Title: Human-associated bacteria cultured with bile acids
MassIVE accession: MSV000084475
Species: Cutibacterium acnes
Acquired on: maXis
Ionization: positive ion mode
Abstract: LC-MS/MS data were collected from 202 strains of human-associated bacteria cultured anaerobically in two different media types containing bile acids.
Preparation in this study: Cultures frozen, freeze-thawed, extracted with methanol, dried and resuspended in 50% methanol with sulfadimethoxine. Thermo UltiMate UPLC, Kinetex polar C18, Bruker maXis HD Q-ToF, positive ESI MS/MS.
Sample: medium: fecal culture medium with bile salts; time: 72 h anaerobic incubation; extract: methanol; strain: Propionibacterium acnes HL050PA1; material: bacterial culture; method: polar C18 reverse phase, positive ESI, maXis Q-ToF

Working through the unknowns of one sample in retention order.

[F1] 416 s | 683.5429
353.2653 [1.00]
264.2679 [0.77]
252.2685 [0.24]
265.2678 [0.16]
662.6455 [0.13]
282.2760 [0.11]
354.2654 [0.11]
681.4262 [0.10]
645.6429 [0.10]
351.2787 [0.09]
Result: Best ion formula, uncertain: C38H76NaO8+. The call may need more than this one scan. Much of the strong signal is not assigned to this ion.

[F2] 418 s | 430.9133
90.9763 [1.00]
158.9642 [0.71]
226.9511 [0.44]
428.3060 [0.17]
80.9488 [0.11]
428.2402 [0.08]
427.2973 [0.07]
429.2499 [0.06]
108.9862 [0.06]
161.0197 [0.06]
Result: Likely inorganic or metal-containing ion.

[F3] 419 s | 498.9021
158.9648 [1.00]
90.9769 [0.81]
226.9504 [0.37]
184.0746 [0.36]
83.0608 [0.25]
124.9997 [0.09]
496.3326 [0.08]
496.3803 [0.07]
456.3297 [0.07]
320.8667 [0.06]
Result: Likely inorganic or metal-containing ion.
